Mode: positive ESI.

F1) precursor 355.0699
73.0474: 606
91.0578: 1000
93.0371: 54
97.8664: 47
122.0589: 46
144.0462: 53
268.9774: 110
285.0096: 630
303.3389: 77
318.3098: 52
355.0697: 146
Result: Likely siloxane background ion. Retention 831 s.

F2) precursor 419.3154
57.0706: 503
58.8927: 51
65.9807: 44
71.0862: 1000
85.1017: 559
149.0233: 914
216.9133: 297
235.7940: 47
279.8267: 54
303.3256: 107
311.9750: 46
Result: Fragments with one fitting formula: 85.1017 C6H13+, 71.0862 C5H11+. Formula: undetermined. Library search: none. Retention 841 s.

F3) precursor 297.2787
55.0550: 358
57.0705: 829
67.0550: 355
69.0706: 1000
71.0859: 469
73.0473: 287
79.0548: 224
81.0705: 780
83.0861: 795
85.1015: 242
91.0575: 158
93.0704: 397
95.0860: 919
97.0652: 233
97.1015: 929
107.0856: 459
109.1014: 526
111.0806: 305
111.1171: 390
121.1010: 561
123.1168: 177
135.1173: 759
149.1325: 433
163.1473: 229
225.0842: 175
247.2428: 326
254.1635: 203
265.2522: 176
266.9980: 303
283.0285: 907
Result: A weak lead: FA 18:1 methyl ester, C19H36O2, [M+H]+. Retention 844 s.
Fragment ions: 55.0550 C4H7+; 57.0705 C4H9+; 67.0550 C5H7+; 69.0706 C5H9+; 71.0859 C5H11+; 79.0548 C6H7+; 81.0705 C6H9+; 83.0861 C6H11+; 85.1015 C6H13+; 93.0704 C7H9+; 95.0860 C7H11+; 97.0652 C6H9O+; 97.1015 C7H13+; 107.0856 C8H11+; 109.1014 C8H13+; 111.0806 C7H11O+; 111.1171 C8H15+; 121.1010 C9H13+; 123.1168 C9H15+; 135.1173 C10H15+; 149.1325 C11H17+; 247.2428 C18H31+ (CH6O2 lost)

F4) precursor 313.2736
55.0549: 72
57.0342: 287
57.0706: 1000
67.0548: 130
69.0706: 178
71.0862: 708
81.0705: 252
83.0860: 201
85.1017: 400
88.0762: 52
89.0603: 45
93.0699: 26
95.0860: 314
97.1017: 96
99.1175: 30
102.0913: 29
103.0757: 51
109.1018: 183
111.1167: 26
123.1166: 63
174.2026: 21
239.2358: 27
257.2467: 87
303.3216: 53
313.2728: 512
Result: Fragments with one fitting formula: 109.1018 C8H13+, 103.0757 C5H11O2+, 97.1017 C7H13+, 95.0860 C7H11+, 88.0762 C4H10NO+, 85.1017 C6H13+, 83.0860 C6H11+, 81.0705 C6H9+, 71.0862 C5H11+, 69.0706 C5H9+, 67.0548 C5H7+, 57.0342 C3H5O+, 55.0549 C4H7+. Formula: undetermined. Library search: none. Retention 837 s.

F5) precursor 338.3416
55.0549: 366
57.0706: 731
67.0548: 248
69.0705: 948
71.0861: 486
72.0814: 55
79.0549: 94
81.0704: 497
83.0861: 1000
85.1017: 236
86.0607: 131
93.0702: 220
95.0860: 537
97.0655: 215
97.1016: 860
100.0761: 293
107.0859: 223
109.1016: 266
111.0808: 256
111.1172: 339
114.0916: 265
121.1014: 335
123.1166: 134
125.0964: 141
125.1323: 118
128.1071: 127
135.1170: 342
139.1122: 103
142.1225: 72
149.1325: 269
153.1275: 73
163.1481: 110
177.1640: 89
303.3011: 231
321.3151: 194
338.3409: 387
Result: Likely formula C22H43NO ([M+H]+, ion C22H44NO+). Class: Fatty Acyls. Retention 833 s.
Fragment ions: 55.0549 C4H7+; 57.0706 C4H9+; 67.0548 C5H7+; 69.0705 C5H9+; 71.0861 C5H11+; 72.0814 C4H10N+; 79.0549 C6H7+; 81.0704 C6H9+; 83.0861 C6H11+; 85.1017 C6H13+; 86.0607 C4H8NO+; 93.0702 C7H9+; 95.0860 C7H11+; 97.0655 C6H9O+; 97.1016 C7H13+; 100.0761 C5H10NO+; 107.0859 C8H11+; 109.1016 C8H13+; 111.0808 C7H11O+; 111.1172 C8H15+; 114.0916 C6H12NO+; 121.1014 C9H13+; 123.1166 C9H15+; 125.0964 C8H13O+; 125.1323 C9H17+; 128.1071 C7H14NO+; 135.1170 C10H15+; 139.1122 C9H15O+; 142.1225 C8H16NO+; 149.1325 C11H17+; 153.1275 C10H17O+; 163.1481 C12H19+; 177.1640 C13H21+; 338.3409 C22H44NO+ precursor

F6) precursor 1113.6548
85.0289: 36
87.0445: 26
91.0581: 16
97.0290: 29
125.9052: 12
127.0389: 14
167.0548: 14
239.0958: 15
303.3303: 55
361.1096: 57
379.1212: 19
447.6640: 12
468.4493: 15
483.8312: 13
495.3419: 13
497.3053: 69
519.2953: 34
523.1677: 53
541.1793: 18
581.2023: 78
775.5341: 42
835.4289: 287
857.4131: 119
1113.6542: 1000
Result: Fragments with one fitting formula: 97.0290 C5H5O2+, 87.0445 C4H7O2+, 85.0289 C4H5O2+. Formula: undetermined. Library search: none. Retention 837 s.

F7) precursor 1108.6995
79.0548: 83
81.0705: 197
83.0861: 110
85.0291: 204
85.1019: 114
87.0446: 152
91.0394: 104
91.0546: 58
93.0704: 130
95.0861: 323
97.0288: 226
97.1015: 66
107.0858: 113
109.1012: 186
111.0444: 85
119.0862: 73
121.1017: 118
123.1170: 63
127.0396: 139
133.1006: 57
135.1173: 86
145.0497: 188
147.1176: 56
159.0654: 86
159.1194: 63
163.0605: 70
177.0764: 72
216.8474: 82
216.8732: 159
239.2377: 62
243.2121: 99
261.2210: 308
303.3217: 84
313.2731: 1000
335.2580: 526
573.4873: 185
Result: Fragments with one fitting formula: 163.0605 C6H11O5+, 159.0654 C7H11O4+, 147.1176 C11H15+, 135.1173 C10H15+, 127.0396 C6H7O3+, 123.1170 C9H15+, 121.1017 C9H13+, 119.0862 C9H11+, 111.0444 C6H7O2+, 109.1012 C8H13+, 107.0858 C8H11+, 97.1015 C7H13+, 97.0288 C5H5O2+, 95.0861 C7H11+, 93.0704 C7H9+, 91.0546 C7H7+, 91.0394 C3H7O3+, 87.0446 C4H7O2+, 85.1019 C6H13+, 85.0291 C4H5O2+, 83.0861 C6H11+, 81.0705 C6H9+, 79.0548 C6H7+. Formula: undetermined. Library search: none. Retention 837 s.

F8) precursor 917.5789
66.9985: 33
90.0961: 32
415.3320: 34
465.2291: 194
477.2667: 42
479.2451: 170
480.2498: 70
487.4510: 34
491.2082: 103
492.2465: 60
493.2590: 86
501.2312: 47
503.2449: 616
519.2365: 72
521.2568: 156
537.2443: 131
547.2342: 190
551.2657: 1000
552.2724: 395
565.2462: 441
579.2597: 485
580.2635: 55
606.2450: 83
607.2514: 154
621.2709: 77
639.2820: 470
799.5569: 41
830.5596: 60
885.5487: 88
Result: Tentative composition C56H77N4O7+. Retention 820 s.
Fragment ions: 477.2667 C31H33N4O+; 493.2590 C30H37O6+; 521.2568 C32H33N4O3+; 547.2342 C33H31N4O4+; 551.2657 C33H35N4O4+; 552.2724 C30H38N3O7+; 565.2462 C33H33N4O5+; 621.2709 C36H37N4O6+; 639.2820 C36H39N4O7+
Chance of each structure for C56H76N4O7 [M+H]+: C=Cc1c(C)c2cc3nc(c4c5nc(cc6[nH]c(cc1[nH]2)c(C)c6CC)C(C)=C5C(=O)OC4(OC)C(=O)OC)C(CCC(=O)OCC=C(C)CCCC(C)CCCC(C)CCCC(C)C)C3C, p=0.27; C=Cc1c2[nH]c(c1C)C=C1N=C(C(=C(O)C(=O)OC)C3=NC(=CC4=NC(=C2)C(C)=C4CC)C(C)=C3C(=O)OC)C(CCC(=O)OCC=C(C)CCCC(C)CCCC(C)CCCC(C)C)C1C, p=0.04; other, p=0.69

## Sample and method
Sample origin: Desmonostoc sp. PCC 7906
Mass spectrometer: Q Exactive HF
Sample: extract: methanol-water (4:1); method: C18 reverse phase, positive ESI, Q Exactive HF; material: cell pellet
Dataset: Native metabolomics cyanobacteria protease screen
